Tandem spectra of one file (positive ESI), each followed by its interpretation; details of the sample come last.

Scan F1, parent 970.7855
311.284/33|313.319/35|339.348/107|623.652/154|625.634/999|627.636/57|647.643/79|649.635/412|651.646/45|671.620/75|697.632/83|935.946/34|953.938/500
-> Ion formula probably C63H104NO6+. Retention time: 26.8 min.

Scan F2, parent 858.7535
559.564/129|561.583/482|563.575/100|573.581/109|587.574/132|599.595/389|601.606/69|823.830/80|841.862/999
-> Ion formula probably C54H100NO6+. This scan alone may not settle the call. Retention time: 27.1 min.

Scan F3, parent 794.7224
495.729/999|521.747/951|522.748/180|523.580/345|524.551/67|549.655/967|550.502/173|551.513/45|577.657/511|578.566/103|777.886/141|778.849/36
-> Ion formula probably C49H96NO6+. Retention time: 27.1 min.

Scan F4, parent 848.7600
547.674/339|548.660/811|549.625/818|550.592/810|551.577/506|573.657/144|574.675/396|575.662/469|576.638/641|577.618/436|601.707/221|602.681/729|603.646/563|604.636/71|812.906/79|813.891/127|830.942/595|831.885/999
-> The ion is C53H100NO6+. What was isolated is the M+2 isotope of that ion. Retention time: 27.2 min.

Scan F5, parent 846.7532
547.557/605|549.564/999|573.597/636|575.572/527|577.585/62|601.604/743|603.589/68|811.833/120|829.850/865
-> The ion is C53H100NO6+. This scan alone may not settle the call. Retention time: 27.3 min.

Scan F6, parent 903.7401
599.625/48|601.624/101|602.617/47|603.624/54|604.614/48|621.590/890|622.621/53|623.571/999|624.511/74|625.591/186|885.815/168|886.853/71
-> The ion is C57H100NaO6+. This scan alone may not settle the call. Retention time: 27.3 min.

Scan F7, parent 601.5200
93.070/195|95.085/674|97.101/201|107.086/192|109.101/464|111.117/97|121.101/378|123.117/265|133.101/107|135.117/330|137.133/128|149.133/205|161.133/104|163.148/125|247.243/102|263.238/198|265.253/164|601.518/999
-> Likely formula C39H70O5 ([M+H-H2O]+, ion C39H69O4+). Confidence 0.85. Retention time: 27.4 min.
Peak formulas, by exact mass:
m/z 93.070 C7H9+
m/z 95.085 C7H11+
m/z 97.101 C7H13+
m/z 107.086 C8H11+
m/z 109.101 C8H13+
m/z 111.117 C8H15+
m/z 121.101 C9H13+
m/z 123.117 C9H15+
m/z 133.101 C10H13+
m/z 135.117 C10H15+
m/z 137.133 C10H17+
m/z 149.133 C11H17+
m/z 161.133 C12H17+
m/z 163.148 C12H19+
m/z 247.243 C18H31+
m/z 263.238 C18H31O+
m/z 265.253 C18H33O+
m/z 601.518 C39H69O4+ precursor

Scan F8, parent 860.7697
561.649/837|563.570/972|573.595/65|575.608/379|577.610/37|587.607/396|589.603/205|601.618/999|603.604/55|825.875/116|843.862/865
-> Ion formula probably C54H102NO6+. Much of the strong signal is not assigned to this ion. Retention time: 27.5 min.

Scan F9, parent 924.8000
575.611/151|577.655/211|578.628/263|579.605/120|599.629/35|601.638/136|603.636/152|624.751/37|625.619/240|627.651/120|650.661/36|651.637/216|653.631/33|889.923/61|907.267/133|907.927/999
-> Ion formula probably C59H106NO6+. Retention time: 27.5 min.

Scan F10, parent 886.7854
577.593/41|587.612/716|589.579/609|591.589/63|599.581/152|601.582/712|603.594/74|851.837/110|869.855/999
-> The ion is C56H104NO6+. Class: Glycerolipids. This scan alone may not settle the call. Confidence 0.98. Retention time: 27.5 min.
Peak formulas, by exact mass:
m/z 577.593 C39H77O2+
m/z 587.612 C41H79O+
m/z 591.589 C43H75+
m/z 601.582 C40H75NO2+•

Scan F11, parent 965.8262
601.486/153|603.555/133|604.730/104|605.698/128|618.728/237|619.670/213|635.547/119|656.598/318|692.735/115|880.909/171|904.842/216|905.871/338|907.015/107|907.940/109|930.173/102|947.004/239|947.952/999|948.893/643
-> Ion formula probably C61H109N2O6+. Another ion of the same compound would help confirm this. Retention time: 27.6 min.

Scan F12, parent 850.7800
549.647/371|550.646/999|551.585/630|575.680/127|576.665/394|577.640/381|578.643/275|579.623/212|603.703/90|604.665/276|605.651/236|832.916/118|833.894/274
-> Ion formula probably C53H102NO6+. What was isolated is the M+2 isotope of that ion. Retention time: 27.7 min.

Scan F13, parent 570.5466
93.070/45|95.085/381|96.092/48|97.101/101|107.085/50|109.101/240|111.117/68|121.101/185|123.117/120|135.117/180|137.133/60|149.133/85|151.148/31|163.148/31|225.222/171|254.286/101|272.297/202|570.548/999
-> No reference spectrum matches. Formula: undetermined. Fragments with one fitting formula: 163.148 C12H19+, 151.148 C11H19+, 149.133 C11H17+, 137.133 C10H17+, 135.117 C10H15+, 123.117 C9H15+, 121.101 C9H13+, 111.117 C8H15+, 109.101 C8H13+, 107.085 C8H11+, 97.101 C7H13+, 95.085 C7H11+, 93.070 C7H9+. Retention time: 27.7 min.

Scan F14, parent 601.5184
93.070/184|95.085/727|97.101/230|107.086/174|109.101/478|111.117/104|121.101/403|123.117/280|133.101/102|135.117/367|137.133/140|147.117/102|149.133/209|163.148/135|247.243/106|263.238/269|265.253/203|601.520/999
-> Ion formula probably C39H69O4+. Confidence 0.85. Retention time: 27.7 min.
Peak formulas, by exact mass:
m/z 93.070 C7H9+
m/z 95.085 C7H11+
m/z 97.101 C7H13+
m/z 107.086 C8H11+
m/z 109.101 C8H13+
m/z 111.117 C8H15+
m/z 121.101 C9H13+
m/z 123.117 C9H15+
m/z 133.101 C10H13+
m/z 135.117 C10H15+
m/z 137.133 C10H17+
m/z 147.117 C11H15+
m/z 149.133 C11H17+
m/z 163.148 C12H19+
m/z 247.243 C18H31+
m/z 263.238 C18H31O+
m/z 265.253 C18H33O+
m/z 601.520 C39H69O4+ precursor

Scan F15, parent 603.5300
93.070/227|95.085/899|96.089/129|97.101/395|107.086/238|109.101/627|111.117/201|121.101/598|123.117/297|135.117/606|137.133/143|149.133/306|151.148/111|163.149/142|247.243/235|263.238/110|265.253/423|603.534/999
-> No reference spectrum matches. Ranked ion formulas (unconfirmed): C34H71N2O6+ (90% of fragment height). Under C34H71N2O6+: fragment formulas: 265.253 C18H33O+, 263.238 C18H31O+, 247.243 C18H31+, 163.149 C12H19+, 151.148 C11H19+, 149.133 C11H17+, 137.133 C10H17+, 135.117 C10H15+, 123.117 C9H15+, 121.101 C9H13+, 111.117 C8H15+, 109.101 C8H13+, 107.086 C8H11+, 97.101 C7H13+, 95.085 C7H11+, 93.070 C7H9+. Retention time: 27.8 min.

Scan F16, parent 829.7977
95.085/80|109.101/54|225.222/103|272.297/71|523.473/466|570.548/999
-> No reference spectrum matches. Formula: undetermined. Fragments with one fitting formula: 109.101 C8H13+, 95.085 C7H11+. Retention time: 27.8 min.

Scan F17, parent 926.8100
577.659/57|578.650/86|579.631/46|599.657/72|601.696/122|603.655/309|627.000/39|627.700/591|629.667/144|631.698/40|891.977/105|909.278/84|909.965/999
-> Ion formula probably C59H106NO6+. What was isolated is the M+2 isotope of that ion. Retention time: 27.8 min.

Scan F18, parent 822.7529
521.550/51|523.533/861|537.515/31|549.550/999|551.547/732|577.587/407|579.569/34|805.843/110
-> Ion formula probably C51H100NO6+. This scan alone may not settle the call. Confidence 0.86. Retention time: 27.8 min.

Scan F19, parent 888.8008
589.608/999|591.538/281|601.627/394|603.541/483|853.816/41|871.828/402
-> The ion is C56H106NO6+. Retention time: 27.9 min.

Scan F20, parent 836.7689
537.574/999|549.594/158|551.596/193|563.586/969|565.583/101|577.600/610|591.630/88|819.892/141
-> The ion is C52H102NO6+. This scan alone may not settle the call. Retention time: 27.9 min.

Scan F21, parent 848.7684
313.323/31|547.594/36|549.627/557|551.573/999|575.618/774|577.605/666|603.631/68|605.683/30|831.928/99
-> The ion is C53H102NO6+. This scan alone may not settle the call. Retention time: 27.9 min.

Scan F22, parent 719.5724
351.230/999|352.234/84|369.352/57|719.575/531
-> Likely the lipid CE 22:6 (C49H76O2, [M+Na]+). Confidence 0.79. Retention time: 28.0 min.
Peak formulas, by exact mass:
m/z 351.230 C22H32NaO2+
m/z 369.352 C27H45+
m/z 719.575 C49H76NaO2+ precursor

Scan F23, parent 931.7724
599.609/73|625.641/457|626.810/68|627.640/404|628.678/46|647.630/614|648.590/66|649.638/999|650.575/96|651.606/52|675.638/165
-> The ion is C59H104NaO6+. This scan alone may not settle the call. Retention time: 28.1 min.

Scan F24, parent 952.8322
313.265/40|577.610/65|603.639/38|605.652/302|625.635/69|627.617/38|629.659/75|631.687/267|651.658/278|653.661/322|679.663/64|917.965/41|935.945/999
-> Ion formula probably C61H110NO6+. Retention time: 28.1 min.

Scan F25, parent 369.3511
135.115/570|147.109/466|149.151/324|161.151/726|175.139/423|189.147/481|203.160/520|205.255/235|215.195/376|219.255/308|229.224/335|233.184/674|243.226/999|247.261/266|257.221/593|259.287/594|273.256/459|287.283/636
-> Ion formula probably C27H45+. This scan alone may not settle the call. Much of the strong signal is not assigned to this ion. Retention time: 28.2 min.

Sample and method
Organism or sample type: Homo sapiens
MS platform: LTQ Velos ETD
Study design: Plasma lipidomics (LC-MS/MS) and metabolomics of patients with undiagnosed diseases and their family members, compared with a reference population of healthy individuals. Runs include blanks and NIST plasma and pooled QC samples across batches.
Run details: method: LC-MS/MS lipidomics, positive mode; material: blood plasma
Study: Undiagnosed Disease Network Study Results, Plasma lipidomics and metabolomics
